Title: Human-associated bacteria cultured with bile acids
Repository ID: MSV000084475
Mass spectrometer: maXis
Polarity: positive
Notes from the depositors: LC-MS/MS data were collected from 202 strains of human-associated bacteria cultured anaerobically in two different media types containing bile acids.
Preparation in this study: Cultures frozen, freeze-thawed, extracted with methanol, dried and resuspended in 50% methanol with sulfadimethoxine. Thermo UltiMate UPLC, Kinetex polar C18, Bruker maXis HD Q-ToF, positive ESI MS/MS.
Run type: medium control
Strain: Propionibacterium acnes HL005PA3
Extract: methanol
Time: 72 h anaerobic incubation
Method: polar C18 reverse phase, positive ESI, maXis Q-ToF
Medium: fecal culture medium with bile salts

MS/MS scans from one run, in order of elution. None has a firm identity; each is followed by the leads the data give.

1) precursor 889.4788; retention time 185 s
weak [below 10%]: m/z 602.3477 / 226.1234 [C15H16NO+]
medium [10-30%]: m/z 887.4252 / 815.2462 / 628.3360 / 627.3511 / 579.8568 / 471.2727 / 384.2250 / 353.2615 [C12H33N8O4+] / 286.1706 / 263.1381 [C14H19N2O3+] / 258.1070 / 236.1006 / 229.1577 [C16H21O+] / 226.1534 [C9H18N6O+•] / 195.1111 / 136.0666 / 129.1027 [C6H13N2O+] / 84.0471
strong [30-70%]: m/z 245.1281 [C14H17N2O2+]
very strong [above 70% of base peak]: m/z 383.2259
-> [M+H]+ of C46H64N8O10; a weak lead is CCC(C)C(NC(=O)C1CCCN1C(=O)CNC(=O)C1CCCN1C(=O)C(Cc1ccccc1)NC(=O)C1CCCN1C(=O)C(Cc1ccc(O)cc1)NC(=O)C(N)C(C)C)C(=O)O or something close to it. Class: Carboxylic acids and derivatives. This scan alone may not settle the call.
Possible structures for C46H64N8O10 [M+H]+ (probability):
  CCC(C)C(NC(=O)C1CCCN1C(=O)CNC(=O)C1CCCN1C(=O)C(Cc1ccccc1)NC(=O)C1CCCN1C(=O)C(Cc1ccc(O)cc1)NC(=O)C(N)C(C)C)C(=O)O, p=0.34
  other, p=0.66

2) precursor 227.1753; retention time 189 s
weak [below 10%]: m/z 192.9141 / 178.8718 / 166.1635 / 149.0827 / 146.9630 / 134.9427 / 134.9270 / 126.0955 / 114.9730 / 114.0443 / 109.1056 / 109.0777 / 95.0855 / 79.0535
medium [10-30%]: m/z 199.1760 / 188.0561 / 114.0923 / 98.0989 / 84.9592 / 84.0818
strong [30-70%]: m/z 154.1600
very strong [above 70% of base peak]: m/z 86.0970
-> Ion formula C12H23N2O2+; adduct and structure open.

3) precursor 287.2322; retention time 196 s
weak [below 10%]: m/z 262.1009 / 258.9234 / 219.0155 / 204.8868 / 173.0056 / 168.0810 / 138.9998 / 131.0475 / 131.0006 / 130.0628
medium [10-30%]: m/z 253.0772 / 237.9130 / 229.9417 / 226.8855 / 217.9285 / 207.9680 / 181.0515 / 169.1333 [C9H17N2O+] / 155.0867 / 153.0196 / 132.1013 [C6H14NO2+]
very strong [above 70% of base peak]: m/z 86.0961 [C5H12N+]
-> Ion C15H31N2O3+, likely [M+H]+ of C15H30N2O3; structure open. This scan alone may not settle the call.
Possible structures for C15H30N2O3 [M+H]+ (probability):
  CCC(C)C(NC(=O)NC(C)CCCC(C)C)C(=O)O, p=0.12
  4-methyl-2-(octan-2-ylcarbamoylamino)pentanoic acid, CCCCCCC(C)NC(=O)NC(CC(C)C)C(=O)O, p=0.08
  4-methyl-2-(octylcarbamoylamino)pentanoic acid, CCCCCCCCNC(=O)NC(CC(C)C)C(=O)O, p=0.07
  2-(2-ethylhexylcarbamoylamino)-4-methylpentanoic acid, CCCCC(CC)CNC(=O)NC(CC(C)C)C(=O)O, p=0.03
  other, p=0.70

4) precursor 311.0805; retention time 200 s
weak [below 10%]: m/z 230.0776 / 173.0569 / 157.0811 / 155.0692 / 154.0588 / 127.0504 [C5H7N2O2+] / 109.0478
medium [10-30%]: m/z 311.0833 [C12H15N4O4S+ precursor] / 245.1002 / 218.0220 [C6H8N3O4S+] / 92.0494 [C6H6N+]
strong [30-70%]: m/z 156.0116 [C6H6NO2S+] / 108.0440 [C6H6NO+]
very strong [above 70% of base peak]: m/z 156.0768 [C6H10N3O2+]
-> [M+H]+ of C12H14N4O4S, probably Sulfadimethoxine, COc1cc(NS(=O)(=O)c2ccc(N)cc2)nc(OC)n1. Class: Benzene and substituted derivatives.
Possible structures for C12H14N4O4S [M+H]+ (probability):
  Sulfadimethoxine, COc1cc(NS(=O)(=O)c2ccc(N)cc2)nc(OC)n1, p=0.79
  sulphamoprine, COc1cc(OC)nc(NS(=O)(=O)c2ccc(N)cc2)n1, p=0.09
  Sulfadoxine, COc1ncnc(NS(=O)(=O)c2ccc(N)cc2)c1OC, p=0.05
  other, p=0.07

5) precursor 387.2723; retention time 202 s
weak [below 10%]: m/z 367.0427 / 315.0652 / 299.1036 / 291.0551 / 285.9122 / 260.9978 / 258.1591 / 258.1178 / 227.0919 / 226.1505 / 214.0807 / 210.0101 / 203.0782 [C9H12N2NaO2+] / 195.0606 / 180.1217 / 178.9377 / 175.1519 / 169.0757 [C11H9N2+] / 135.0424 [C6H8NaO2+]
medium [10-30%]: m/z 206.1326 / 178.1144
very strong [above 70% of base peak]: m/z 205.1312 [C10H18N2NaO+]
-> Best ion formula, uncertain: C20H36N4NaO2+. This scan alone may not settle the call.

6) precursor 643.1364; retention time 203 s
medium [10-30%]: m/z 635.4283 / 576.6727 / 556.6912 / 487.7843 / 399.2188 [C23H25N7+•] / 393.0935 / 385.0424 / 355.0426 / 337.0101 / 334.0701 / 316.1167 / 305.0845 / 284.1565 / 266.1443 / 264.1341 [C13H18N3O3+] / 235.1051 / 199.1054 / 176.9979 / 173.0617 / 125.0710 [C6H9N2O+] / 84.0785
very strong [above 70% of base peak]: m/z 333.0618
-> Best ion formula, uncertain: C24H28N8NaO8S2+. This scan alone may not settle the call.

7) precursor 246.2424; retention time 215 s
weak [below 10%]: m/z 242.9627 / 230.9348 / 230.2397 / 229.2379 / 217.8590 / 204.1141 / 202.2170 [C12H28NO+] / 177.9465 / 174.8993 / 171.0313 / 155.0728 / 144.9603 / 107.0940 / 102.0907 [C5H12NO+] / 100.9894 / 91.0556 / 89.0826
medium [10-30%]: m/z 228.2314 [C14H30NO+] / 106.0876 / 88.0754 [C4H10NO+]
very strong [above 70% of base peak]: m/z 246.2432 [C14H32NO2+ precursor]
-> Ion formula C14H32NO2+; adduct and structure open. This scan alone may not settle the call.
Possible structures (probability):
  Myristic acid, CCCCCCCCCCCCCC(=O)O as [M+NH4]+, p=0.30
  2-[decyl(2-hydroxyethyl)amino]ethanol, CCCCCCCCCCN(CCO)CCO as [M+H]+, p=0.05
  other, p=0.65

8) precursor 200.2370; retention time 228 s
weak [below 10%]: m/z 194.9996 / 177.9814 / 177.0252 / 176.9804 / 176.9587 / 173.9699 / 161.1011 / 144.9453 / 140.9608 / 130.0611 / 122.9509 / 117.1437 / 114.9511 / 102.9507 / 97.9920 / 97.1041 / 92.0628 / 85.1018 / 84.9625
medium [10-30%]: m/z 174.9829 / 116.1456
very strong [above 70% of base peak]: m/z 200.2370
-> Best ion formula, uncertain: C13H30N+.

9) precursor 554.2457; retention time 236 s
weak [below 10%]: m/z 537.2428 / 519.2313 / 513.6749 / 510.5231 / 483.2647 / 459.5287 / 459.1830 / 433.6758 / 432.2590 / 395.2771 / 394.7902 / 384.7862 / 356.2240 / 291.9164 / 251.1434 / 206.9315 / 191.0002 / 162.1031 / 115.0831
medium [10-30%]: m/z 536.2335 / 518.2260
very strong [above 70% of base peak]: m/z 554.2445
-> Mass differences fit H2O to 536.2335, 2 H2O to 518.2260.

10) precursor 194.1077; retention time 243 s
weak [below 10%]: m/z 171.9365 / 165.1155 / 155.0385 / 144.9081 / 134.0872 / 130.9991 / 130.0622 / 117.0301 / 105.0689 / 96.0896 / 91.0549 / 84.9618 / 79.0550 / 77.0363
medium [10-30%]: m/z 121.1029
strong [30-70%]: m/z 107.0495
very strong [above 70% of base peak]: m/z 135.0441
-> Unknown.

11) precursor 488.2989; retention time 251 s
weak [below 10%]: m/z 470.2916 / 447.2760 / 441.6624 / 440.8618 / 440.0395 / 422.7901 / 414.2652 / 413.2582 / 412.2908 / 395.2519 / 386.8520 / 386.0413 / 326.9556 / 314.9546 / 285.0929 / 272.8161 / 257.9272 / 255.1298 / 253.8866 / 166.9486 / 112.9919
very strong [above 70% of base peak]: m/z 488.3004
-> [M+Na]+ of C26H43NO6; a weak lead is glycocholic acid, CC(CCC(=O)NCC(=O)O)C1CCC2C3C(O)CC4CC(O)CCC4(C)C3CC(O)C12C or something close to it.

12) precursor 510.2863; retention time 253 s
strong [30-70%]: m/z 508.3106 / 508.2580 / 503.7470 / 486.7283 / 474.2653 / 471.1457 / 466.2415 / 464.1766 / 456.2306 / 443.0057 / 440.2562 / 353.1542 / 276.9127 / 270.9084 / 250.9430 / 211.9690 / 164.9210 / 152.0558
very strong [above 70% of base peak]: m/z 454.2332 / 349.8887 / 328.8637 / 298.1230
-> Best ion formula, uncertain: C28H41NNaO6+. Another ion of the same compound would help confirm this.

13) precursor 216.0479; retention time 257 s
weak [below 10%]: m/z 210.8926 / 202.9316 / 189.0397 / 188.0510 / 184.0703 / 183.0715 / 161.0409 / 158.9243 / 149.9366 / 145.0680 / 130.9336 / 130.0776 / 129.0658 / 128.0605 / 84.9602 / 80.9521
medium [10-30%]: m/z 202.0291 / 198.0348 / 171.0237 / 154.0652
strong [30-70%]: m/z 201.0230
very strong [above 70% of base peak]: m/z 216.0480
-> Ion formula C12H10NOS+; adduct and structure open. This scan alone may not settle the call.

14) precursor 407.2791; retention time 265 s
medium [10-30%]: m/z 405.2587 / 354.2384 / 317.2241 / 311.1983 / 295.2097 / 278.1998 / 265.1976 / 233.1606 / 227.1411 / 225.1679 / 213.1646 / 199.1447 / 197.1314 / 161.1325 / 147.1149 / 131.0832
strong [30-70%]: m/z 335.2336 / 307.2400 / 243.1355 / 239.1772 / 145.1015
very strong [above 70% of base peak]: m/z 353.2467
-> [M+H]+ of C24H38O5; a weak lead is 3-alpha-7-beta-12-keto, CC(CCC(=O)O)C1CCC2C3C(O)CC4CC(O)CCC4(C)C3CC(=O)C12C or something close to it.

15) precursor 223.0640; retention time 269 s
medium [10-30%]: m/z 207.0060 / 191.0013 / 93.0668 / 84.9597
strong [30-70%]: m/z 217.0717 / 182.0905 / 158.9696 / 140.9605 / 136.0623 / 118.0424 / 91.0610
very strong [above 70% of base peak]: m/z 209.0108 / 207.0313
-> Best ion formula, uncertain: C9H19S3+. This scan alone may not settle the call. Much of the strong signal is not assigned to this ion.

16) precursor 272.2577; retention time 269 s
weak [below 10%]: m/z 251.1786 / 217.0850 / 215.1430 / 214.9500 / 214.9280 / 160.9591 / 157.0186 / 150.9695 / 118.0882 / 106.0844 / 103.0933 / 102.0914 [C5H12NO+] / 89.0802 / 88.0773 / 85.1002 / 84.9584
medium [10-30%]: m/z 272.2556 [C16H34NO2+ precursor] / 256.2585 / 255.2526 / 100.0759 [C5H10NO+] / 86.0603 [C4H8NO+]
very strong [above 70% of base peak]: m/z 254.2486 [C16H32NO+]
-> Ion C16H34NO2+, likely [M+H]+ of C16H33NO2; structure open.

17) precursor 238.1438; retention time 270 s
weak [below 10%]: m/z 236.1785 / 220.8734 / 193.1201 / 188.9176 / 180.9828 / 166.0854 [C9H12NO2+] / 163.9215 / 150.1282 / 149.0580 / 148.0832 / 144.9386 / 138.0750 / 133.0980 / 132.9305 / 117.0673 / 109.0550 / 108.0812 [C7H10N+] / 107.0464 / 80.0504 [C5H6N+]
medium [10-30%]: m/z 238.1468 / 179.1252
very strong [above 70% of base peak]: m/z 178.1222 [C11H16NO+]
-> Best ion formula, uncertain: C13H20NO3+.

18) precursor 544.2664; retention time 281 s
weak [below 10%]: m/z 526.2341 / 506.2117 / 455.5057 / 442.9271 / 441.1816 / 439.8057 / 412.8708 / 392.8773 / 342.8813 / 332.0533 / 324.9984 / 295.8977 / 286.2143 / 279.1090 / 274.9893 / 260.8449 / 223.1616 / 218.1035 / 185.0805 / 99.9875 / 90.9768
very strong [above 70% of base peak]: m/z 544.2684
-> Best ion formula, uncertain: C31H39NNaO6+. This scan alone may not settle the call.

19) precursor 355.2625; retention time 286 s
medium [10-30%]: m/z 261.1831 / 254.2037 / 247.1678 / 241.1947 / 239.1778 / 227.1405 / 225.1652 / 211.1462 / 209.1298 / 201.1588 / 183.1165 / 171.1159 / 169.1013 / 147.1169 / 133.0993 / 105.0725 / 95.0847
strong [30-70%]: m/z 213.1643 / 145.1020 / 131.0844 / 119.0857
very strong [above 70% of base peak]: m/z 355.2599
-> Fragments with one fitting formula: 169.1013 C13H13+, 147.1169 C11H15+, 145.1020 C11H13+, 119.0857 C9H11+, 95.0847 C7H11+.

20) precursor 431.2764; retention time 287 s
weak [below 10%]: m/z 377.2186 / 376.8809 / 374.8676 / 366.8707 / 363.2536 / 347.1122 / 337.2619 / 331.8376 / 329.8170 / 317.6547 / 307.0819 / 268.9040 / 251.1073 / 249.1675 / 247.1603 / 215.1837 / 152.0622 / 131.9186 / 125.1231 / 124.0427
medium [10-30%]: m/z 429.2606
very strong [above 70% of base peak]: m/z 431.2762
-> Ion formula C24H40NaO5+; adduct and structure open. This scan alone may not settle the call.

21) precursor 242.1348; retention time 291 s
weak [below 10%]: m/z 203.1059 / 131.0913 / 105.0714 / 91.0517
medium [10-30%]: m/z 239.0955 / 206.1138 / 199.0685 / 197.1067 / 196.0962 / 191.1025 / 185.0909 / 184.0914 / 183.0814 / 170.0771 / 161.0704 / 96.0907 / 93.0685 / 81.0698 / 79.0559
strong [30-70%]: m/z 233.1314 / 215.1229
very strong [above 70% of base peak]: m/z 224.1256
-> Mass differences fit HCN to 215.1229, 2 H2O to 206.1138.

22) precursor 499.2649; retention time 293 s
weak [below 10%]: m/z 455.2607 / 435.2463
medium [10-30%]: m/z 471.2645
strong [30-70%]: m/z 454.2628
very strong [above 70% of base peak]: m/z 453.2586 [C26H38NaO5+]
-> Best ion formula, uncertain: C27H40NaO7+. This scan alone may not settle the call.
